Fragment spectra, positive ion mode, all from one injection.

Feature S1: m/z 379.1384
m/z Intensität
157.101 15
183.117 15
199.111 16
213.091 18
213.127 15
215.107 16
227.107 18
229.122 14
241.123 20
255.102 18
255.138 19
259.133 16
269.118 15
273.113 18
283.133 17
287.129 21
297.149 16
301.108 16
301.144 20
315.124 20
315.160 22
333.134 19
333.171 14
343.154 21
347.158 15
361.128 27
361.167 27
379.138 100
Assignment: Tentative composition C19H23O8+. Confidence 0.81. tR 5.5 min.
Peaks:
- 157.101 = C12H13+
- 183.117 = C14H15+
- 199.111 = C14H15O+
- 213.091 = C14H13O2+
- 213.127 = C15H17O+
- 215.107 = C14H15O2+
- 227.107 = C15H15O2+
- 229.122 = C15H17O2+
- 241.123 = C16H17O2+
- 255.102 = C16H15O3+
- 255.138 = C17H19O2+
- 259.133 = C16H19O3+
- 269.118 = C17H17O3+
- 273.113 = C16H17O4+
- 283.133 = C18H19O3+
- 287.129 = C17H19O4+
- 301.108 = C17H17O5+
- 301.144 = C18H21O4+
- 333.134 = C18H21O6+
- 361.128 = C19H21O7+
- 379.138 = precursor

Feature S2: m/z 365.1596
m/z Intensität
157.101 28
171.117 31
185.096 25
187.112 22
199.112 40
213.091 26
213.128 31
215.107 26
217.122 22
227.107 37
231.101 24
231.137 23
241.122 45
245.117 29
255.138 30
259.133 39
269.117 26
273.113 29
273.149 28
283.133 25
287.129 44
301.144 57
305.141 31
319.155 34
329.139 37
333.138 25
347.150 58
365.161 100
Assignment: Likely formula C19H24O7 ([M+H]+, ion C19H25O7+). Confidence 0.97. tR 5.5 min.
Peaks:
- 157.101 = C12H13+
- 171.117 = C13H15+
- 185.096 = C13H13O+
- 187.112 = C13H15O+
- 199.112 = C14H15O+
- 213.091 = C14H13O2+
- 213.128 = C15H17O+
- 215.107 = C14H15O2+
- 217.122 = C14H17O2+
- 227.107 = C15H15O2+
- 231.101 = C14H15O3+
- 231.137 = C15H19O2+
- 241.122 = C16H17O2+
- 245.117 = C15H17O3+
- 255.138 = C17H19O2+
- 259.133 = C16H19O3+
- 269.117 = C17H17O3+
- 273.149 = C17H21O3+
- 283.133 = C18H19O3+
- 287.129 = C17H19O4+
- 301.144 = C18H21O4+
- 319.155 = C18H23O5+
- 329.139 = C19H21O5+
- 365.161 = precursor

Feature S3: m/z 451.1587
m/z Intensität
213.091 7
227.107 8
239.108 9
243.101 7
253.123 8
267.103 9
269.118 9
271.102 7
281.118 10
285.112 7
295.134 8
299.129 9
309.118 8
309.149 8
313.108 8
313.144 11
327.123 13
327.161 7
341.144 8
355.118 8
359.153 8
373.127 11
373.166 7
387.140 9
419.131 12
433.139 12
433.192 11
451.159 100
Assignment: Tentative composition C22H27O10+. This scan alone may not settle the call. Confidence 0.73. tR 5.5 min.
Peaks:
- 213.091 = C14H13O2+
- 227.107 = C15H15O2+
- 243.101 = C15H15O3+
- 253.123 = C17H17O2+
- 267.103 = C17H15O3+
- 269.118 = C17H17O3+
- 271.102 = C9H19O9+
- 281.118 = C18H17O3+
- 285.112 = C17H17O4+
- 299.129 = C18H19O4+
- 309.118 = C12H21O9+
- 309.149 = C20H21O3+
- 313.144 = C19H21O4+
- 327.123 = C19H19O5+
- 355.118 = C20H19O6+
- 373.127 = C20H21O7+
- 451.159 = precursor

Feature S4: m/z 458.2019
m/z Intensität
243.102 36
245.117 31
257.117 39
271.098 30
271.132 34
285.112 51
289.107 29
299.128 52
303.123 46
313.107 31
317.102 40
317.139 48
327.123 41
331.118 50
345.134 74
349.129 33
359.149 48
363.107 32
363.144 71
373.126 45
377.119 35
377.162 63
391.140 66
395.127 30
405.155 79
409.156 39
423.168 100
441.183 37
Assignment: Ion formula C21H32NO10+; adduct and structure open. Confidence 0.99. tR 5.5 min.
Peaks:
- 243.102 = C15H15O3+
- 245.117 = C15H17O3+
- 299.128 = C18H19O4+
- 313.107 = C18H17O5+
- 317.139 = C18H21O5+
- 327.123 = C19H19O5+
- 331.118 = C18H19O6+
- 345.134 = C19H21O6+
- 349.129 = C18H21O7+
- 359.149 = C20H23O6+
- 363.107 = C18H19O8+
- 363.144 = C19H23O7+
- 405.155 = C21H25O8+

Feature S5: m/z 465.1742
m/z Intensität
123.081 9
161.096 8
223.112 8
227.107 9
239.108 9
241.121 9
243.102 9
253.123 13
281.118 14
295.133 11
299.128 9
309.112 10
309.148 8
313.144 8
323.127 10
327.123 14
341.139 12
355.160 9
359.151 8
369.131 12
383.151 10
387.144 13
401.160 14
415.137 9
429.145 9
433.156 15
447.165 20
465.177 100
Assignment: Tentative composition C23H29O10+. This scan alone may not settle the call. Confidence 0.80. tR 5.5 min.
Peaks:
- 123.081 = C8H11O+
- 161.096 = C11H13O+
- 223.112 = C16H15O+
- 227.107 = C15H15O2+
- 241.121 = C16H17O2+
- 243.102 = C15H15O3+
- 253.123 = C17H17O2+
- 281.118 = C18H17O3+
- 295.133 = C19H19O3+
- 299.128 = C18H19O4+
- 309.148 = C20H21O3+
- 313.144 = C19H21O4+
- 323.127 = C20H19O4+
- 327.123 = C19H19O5+
- 341.139 = C20H21O5+
- 387.144 = C21H23O7+
- 401.160 = C22H25O7+
- 447.165 = C23H27O9+
- 465.177 = precursor

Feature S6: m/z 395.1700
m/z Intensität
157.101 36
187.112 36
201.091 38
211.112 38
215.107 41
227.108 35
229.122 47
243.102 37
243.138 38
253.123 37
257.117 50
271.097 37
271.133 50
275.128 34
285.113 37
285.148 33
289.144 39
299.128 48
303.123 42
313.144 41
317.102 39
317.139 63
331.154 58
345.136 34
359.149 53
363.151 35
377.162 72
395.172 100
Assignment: Likely formula C20H26O8 ([M+H]+, ion C20H27O8+). Confidence 0.95. tR 5.5 min.
Peaks:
- 157.101 = C12H13+
- 187.112 = C13H15O+
- 201.091 = C13H13O2+
- 211.112 = C15H15O+
- 215.107 = C14H15O2+
- 227.108 = C15H15O2+
- 229.122 = C15H17O2+
- 243.102 = C15H15O3+
- 243.138 = C16H19O2+
- 253.123 = C17H17O2+
- 257.117 = C16H17O3+
- 271.133 = C17H19O3+
- 275.128 = C16H19O4+
- 285.113 = C17H17O4+
- 285.148 = C18H21O3+
- 289.144 = C17H21O4+
- 299.128 = C18H19O4+
- 303.123 = C17H19O5+
- 313.144 = C19H21O4+
- 317.102 = C17H17O6+
- 317.139 = C18H21O5+
- 331.154 = C19H23O5+
- 359.149 = C20H23O6+
- 395.172 = precursor

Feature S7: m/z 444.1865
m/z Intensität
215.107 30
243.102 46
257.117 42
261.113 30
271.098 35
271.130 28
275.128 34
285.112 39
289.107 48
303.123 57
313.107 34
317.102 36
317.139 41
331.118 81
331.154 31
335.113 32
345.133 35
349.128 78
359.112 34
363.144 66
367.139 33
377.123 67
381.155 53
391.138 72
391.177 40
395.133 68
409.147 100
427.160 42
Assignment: Likely formula C20H26O10 ([M+NH4]+, ion C20H30NO10+). Confidence 0.96. tR 5.5 min.
Peaks:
- 215.107 = C14H15O2+
- 243.102 = C15H15O3+
- 261.113 = C15H17O4+
- 275.128 = C16H19O4+
- 285.112 = C17H17O4+
- 303.123 = C17H19O5+
- 313.107 = C18H17O5+
- 317.102 = C17H17O6+
- 317.139 = C18H21O5+
- 331.118 = C18H19O6+
- 331.154 = C19H23O5+
- 335.113 = C17H19O7+
- 345.133 = C19H21O6+
- 349.128 = C18H21O7+
- 359.112 = C19H19O7+
- 363.144 = C19H23O7+
- 367.139 = C18H23O8+
- 377.123 = C19H21O8+
- 381.155 = C19H25O8+
- 391.138 = C20H23O8+
- 395.133 = C19H23O9+
- 427.160 = C20H27O10+

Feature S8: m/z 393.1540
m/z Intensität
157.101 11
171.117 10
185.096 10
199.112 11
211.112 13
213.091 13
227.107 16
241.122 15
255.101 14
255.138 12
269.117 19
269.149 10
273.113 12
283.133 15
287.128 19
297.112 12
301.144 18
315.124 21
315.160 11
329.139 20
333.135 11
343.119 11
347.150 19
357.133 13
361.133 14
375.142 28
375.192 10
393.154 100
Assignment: Likely formula C20H24O8 ([M+H]+, ion C20H25O8+). Confidence 0.89. tR 5.5 min.
Peaks:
- 157.101 = C12H13+
- 171.117 = C13H15+
- 185.096 = C13H13O+
- 199.112 = C14H15O+
- 211.112 = C15H15O+
- 213.091 = C14H13O2+
- 227.107 = C15H15O2+
- 241.122 = C16H17O2+
- 255.101 = C16H15O3+
- 255.138 = C17H19O2+
- 269.117 = C17H17O3+
- 273.113 = C16H17O4+
- 283.133 = C18H19O3+
- 287.128 = C17H19O4+
- 297.112 = C18H17O4+
- 301.144 = C18H21O4+
- 315.124 = C18H19O5+
- 315.160 = C19H23O4+
- 329.139 = C19H21O5+
- 343.119 = C19H19O6+
- 347.150 = C19H23O6+
- 357.133 = C20H21O6+
- 393.154 = precursor

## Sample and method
Source given for the study: environmental samples
Acquired on: Q Exactive
Study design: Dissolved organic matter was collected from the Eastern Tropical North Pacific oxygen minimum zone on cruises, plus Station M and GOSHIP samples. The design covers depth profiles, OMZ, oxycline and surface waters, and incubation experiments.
Setting: Station M
Material: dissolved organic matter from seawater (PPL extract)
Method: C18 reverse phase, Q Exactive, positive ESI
Extract: solid phase extraction (PPL), methanol
Dataset: Lab ETNP 2017 and 2018
Repository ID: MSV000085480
